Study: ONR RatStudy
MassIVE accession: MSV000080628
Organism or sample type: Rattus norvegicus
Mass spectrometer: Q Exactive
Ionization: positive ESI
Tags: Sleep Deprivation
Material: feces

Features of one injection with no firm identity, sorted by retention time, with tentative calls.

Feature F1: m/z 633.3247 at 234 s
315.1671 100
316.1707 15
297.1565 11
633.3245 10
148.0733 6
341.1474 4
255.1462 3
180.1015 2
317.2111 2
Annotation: Tentative composition C33H46N4NaO7+. This ion alone may not settle the call. (p = 0.63).
Annotated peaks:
148.0733: C7H11NNaO+
633.3245: C33H46N4NaO7+ (precursor)

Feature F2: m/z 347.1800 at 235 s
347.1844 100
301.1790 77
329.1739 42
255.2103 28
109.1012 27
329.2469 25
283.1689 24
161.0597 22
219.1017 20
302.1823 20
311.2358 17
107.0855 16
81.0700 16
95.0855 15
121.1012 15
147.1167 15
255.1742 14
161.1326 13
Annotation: Low-mass fragments fit 161.1326 C12H17+, 147.1167 C11H15+, 109.1012 C8H13+, 107.0855 C8H11+, 95.0855 C7H11+, 81.0700 C6H9+.

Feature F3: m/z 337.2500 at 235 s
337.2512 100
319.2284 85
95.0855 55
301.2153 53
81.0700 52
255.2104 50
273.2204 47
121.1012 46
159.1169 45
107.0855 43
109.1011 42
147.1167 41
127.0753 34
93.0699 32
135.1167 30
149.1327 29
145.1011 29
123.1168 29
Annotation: Tentative composition C24H33O+. This scan alone may not settle the call. (p = 0.75).
Annotated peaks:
81.0700: C6H9+
93.0699: C7H9+
95.0855: C7H11+
107.0855: C8H11+
109.1011: C8H13+
123.1168: C9H15+
135.1167: C10H15+
145.1011: C11H13+
147.1167: C11H15+
149.1327: C11H17+
159.1169: C12H15+
255.2104: C19H27+
273.2204: C19H29O+
337.2512: C24H33O+ (precursor)

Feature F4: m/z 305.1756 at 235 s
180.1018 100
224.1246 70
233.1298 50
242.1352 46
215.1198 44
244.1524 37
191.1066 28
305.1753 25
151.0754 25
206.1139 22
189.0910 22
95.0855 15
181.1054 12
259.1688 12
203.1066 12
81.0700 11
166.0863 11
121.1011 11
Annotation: Tentative composition C18H25O4+. This scan alone may not settle the call. Much of the strong signal is not assigned to this ion.

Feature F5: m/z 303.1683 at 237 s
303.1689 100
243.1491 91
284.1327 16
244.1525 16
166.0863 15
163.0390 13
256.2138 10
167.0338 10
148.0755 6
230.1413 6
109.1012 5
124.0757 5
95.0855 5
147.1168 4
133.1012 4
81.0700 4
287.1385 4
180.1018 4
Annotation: [M+H]+ of C17H22N2O3; a weak lead is CCC1=C(C)C(=O)NC1=Cc1[nH]c(C)c(CCC(=O)O)c1C or something close to it. (p = 0.51).
Possible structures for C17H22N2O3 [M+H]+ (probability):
CCC1=C(C)C(=O)NC1=Cc1[nH]c(C)c(CCC(=O)O)c1C (0.28)
CCC1=C(CC)C(=Cc2[nH]cc(CCC(=O)O)c2C)NC1=O (0.05)
CCC1=C(C)C(=O)NC1=Cc1cc(C)c(CCCC(=O)O)[nH]1 (0.04)
none of these (0.63)
Annotated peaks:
81.0700: C6H9+
95.0855: C7H11+
109.1012: C8H13+
124.0757: C7H10NO+
133.1012: C10H13+
147.1168: C11H15+
148.0755: C9H10NO+
163.0390: C9H7O3+
166.0863: C9H12NO2+
180.1018: C10H14NO2+
243.1491: C15H19N2O+
287.1385: C16H19N2O3+
303.1689: C17H23N2O3+ (precursor)

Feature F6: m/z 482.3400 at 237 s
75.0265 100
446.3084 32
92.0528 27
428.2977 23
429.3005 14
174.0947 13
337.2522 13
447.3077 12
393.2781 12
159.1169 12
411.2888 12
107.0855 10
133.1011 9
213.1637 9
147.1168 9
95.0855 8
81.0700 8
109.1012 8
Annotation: Low-mass fragments fit 159.1169 C12H15+, 147.1168 C11H15+, 133.1011 C10H13+, 109.1012 C8H13+, 107.0855 C8H11+, 95.0855 C7H11+, 81.0700 C6H9+.

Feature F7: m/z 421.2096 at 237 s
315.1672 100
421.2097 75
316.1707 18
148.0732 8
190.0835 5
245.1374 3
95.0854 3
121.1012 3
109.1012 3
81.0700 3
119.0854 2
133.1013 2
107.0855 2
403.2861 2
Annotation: C23H30N2NaO4+; most likely C23H30N2O4 as [M+Na]+. No structure assigned. (p = 0.73).
Annotated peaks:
148.0732: C7H11NNaO+
190.0835: C9H13NNaO2+
315.1672: C16H24N2NaO3+
421.2097: C23H30N2NaO4+ (precursor)

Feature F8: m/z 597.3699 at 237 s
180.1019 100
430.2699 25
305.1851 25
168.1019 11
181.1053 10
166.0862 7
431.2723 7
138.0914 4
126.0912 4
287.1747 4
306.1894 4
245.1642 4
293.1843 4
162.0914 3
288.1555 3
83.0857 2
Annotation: [M+H]+ of C33H48N4O6; best candidate, uncertain: Stercobilinogen, CCC1C(=O)NC(Cc2[nH]c(Cc3[nH]c(CC4NC(=O)C(C)C4CC)c(C)c3CCC(=O)O)c(CCC(=O)O)c2C)C1C. (p = 0.60).
Possible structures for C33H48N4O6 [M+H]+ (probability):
Stercobilinogen, CCC1C(=O)NC(Cc2[nH]c(Cc3[nH]c(CC4NC(=O)C(C)C4CC)c(C)c3CCC(=O)O)c(CCC(=O)O)c2C)C1C (0.60)
none of these (0.40)
Annotated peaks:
126.0912: C7H12NO+
138.0914: C8H12NO+
166.0862: C9H12NO2+
168.1019: C9H14NO2+
180.1019: C10H14NO2+
287.1747: C17H23N2O2+
305.1851: C17H25N2O3+
430.2699: C24H36N3O4+

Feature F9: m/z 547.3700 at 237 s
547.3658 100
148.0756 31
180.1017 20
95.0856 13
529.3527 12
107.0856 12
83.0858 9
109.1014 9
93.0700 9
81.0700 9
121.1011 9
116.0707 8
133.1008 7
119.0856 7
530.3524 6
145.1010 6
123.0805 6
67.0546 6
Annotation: Low-mass fragments fit 145.1010 C11H13+, 133.1008 C10H13+, 119.0856 C9H11+, 116.0707 C5H10NO2+, 109.1014 C8H13+, 107.0856 C8H11+, 95.0856 C7H11+, 93.0700 C7H9+, 83.0858 C6H11+, 81.0700 C6H9+, 67.0546 C5H7+.

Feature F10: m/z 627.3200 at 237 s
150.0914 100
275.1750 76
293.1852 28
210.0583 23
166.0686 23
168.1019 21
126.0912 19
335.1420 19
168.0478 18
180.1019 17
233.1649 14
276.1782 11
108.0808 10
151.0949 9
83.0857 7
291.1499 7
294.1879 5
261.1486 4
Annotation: Tentative composition C33H47N4O6S+. (p = 0.81).
Annotated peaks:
83.0857: C6H11+
108.0808: C7H10N+
126.0912: C7H12NO+
150.0914: C9H12NO+
166.0686: C9H12NS+
168.0478: C8H10NOS+
168.1019: C9H14NO2+
180.1019: C10H14NO2+
210.0583: C10H12NO2S+
233.1649: C14H21N2O+
261.1486: C16H21O3+
275.1750: C16H23N2O2+
293.1852: C16H25N2O3+

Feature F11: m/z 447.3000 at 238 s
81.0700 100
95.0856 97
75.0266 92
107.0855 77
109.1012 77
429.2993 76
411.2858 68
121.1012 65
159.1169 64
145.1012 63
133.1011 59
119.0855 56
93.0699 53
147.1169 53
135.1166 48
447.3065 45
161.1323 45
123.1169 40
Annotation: Low-mass fragments fit 161.1323 C12H17+, 159.1169 C12H15+, 147.1169 C11H15+, 145.1012 C11H13+, 135.1166 C10H15+, 133.1011 C10H13+, 123.1169 C9H15+, 119.0855 C9H11+, 109.1012 C8H13+, 107.0855 C8H11+, 95.0856 C7H11+, 93.0699 C7H9+, 81.0700 C6H9+.

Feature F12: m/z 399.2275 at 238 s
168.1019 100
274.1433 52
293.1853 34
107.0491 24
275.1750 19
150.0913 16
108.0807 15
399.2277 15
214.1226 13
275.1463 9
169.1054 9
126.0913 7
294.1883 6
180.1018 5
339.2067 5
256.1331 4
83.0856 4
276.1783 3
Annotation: C23H31N2O4+; most likely C23H30N2O4 as [M+H]+. No structure assigned. (p = 0.84).
Annotated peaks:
83.0856: C6H11+
107.0491: C7H7O+
108.0807: C7H10N+
126.0913: C7H12NO+
150.0913: C9H12NO+
168.1019: C9H14NO2+
180.1018: C10H14NO2+
214.1226: C14H16NO+
256.1331: C16H18NO2+
274.1433: C16H20NO3+
275.1750: C16H23N2O2+
293.1853: C16H25N2O3+
339.2067: C21H27N2O2+
399.2277: C23H31N2O4+ (precursor)

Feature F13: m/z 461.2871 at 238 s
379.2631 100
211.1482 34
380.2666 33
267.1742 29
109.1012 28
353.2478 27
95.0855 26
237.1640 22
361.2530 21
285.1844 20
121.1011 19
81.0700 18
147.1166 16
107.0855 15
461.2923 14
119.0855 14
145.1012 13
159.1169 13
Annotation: Tentative composition C27H41O6+. This scan alone may not settle the call. (p = 0.71).
Annotated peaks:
81.0700: C6H9+
95.0855: C7H11+
107.0855: C8H11+
109.1012: C8H13+
119.0855: C9H11+
145.1012: C11H13+
147.1166: C11H15+
159.1169: C12H15+
211.1482: C16H19+
237.1640: C18H21+
267.1742: C19H23O+
285.1844: C19H25O2+
353.2478: C24H33O2+
361.2530: C26H33O+
379.2631: C26H35O2+
461.2923: C27H41O6+ (precursor)

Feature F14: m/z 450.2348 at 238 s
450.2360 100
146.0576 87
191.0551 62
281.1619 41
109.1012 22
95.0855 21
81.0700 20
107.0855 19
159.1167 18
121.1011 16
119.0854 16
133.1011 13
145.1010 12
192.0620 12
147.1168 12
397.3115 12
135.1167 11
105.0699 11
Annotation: Low-mass fragments fit 159.1167 C12H15+, 147.1168 C11H15+, 145.1010 C11H13+, 135.1167 C10H15+, 133.1011 C10H13+, 119.0854 C9H11+, 109.1012 C8H13+, 107.0855 C8H11+, 105.0699 C8H9+, 95.0855 C7H11+, 81.0700 C6H9+.

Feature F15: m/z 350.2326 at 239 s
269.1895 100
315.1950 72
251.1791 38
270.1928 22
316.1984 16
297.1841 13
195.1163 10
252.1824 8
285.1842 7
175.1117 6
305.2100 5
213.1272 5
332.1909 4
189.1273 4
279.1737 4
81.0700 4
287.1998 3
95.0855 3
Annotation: [M+NH4]+ of C20H28O4; a weak lead is CC(C)(O)c1ccc2c(c1)C(O)CC1C(C)(C(=O)O)CCCC21C or something close to it. (p = 0.65).
Possible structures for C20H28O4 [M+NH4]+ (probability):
CC(C)(O)c1ccc2c(c1)C(O)CC1C(C)(C(=O)O)CCCC21C (0.28)
CC(CO)c1ccc2c(c1)C(O)CC1C(C)(C(=O)O)CCCC21C (0.12)
1beta,7beta-Dihydroxydehydroabietic acid, CC(C)c1ccc2c(c1)C(O)CC1C(C)(C(=O)O)CCC(O)C21C (0.05)
CC(C)(O)c1ccc2c(c1)CCC1C(C)(C(=O)O)CCC(O)C21C (0.03)
CC(O)(CO)c1ccc2c(c1)CCC1C(C)(C(=O)O)CCCC21C (0.03)
none of these (0.49)
Annotated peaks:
175.1117: C12H15O+
251.1791: C19H23+
269.1895: C19H25O+
285.1842: C19H25O2+
297.1841: C20H25O2+
305.2100: C19H29O3+
315.1950: C20H27O3+
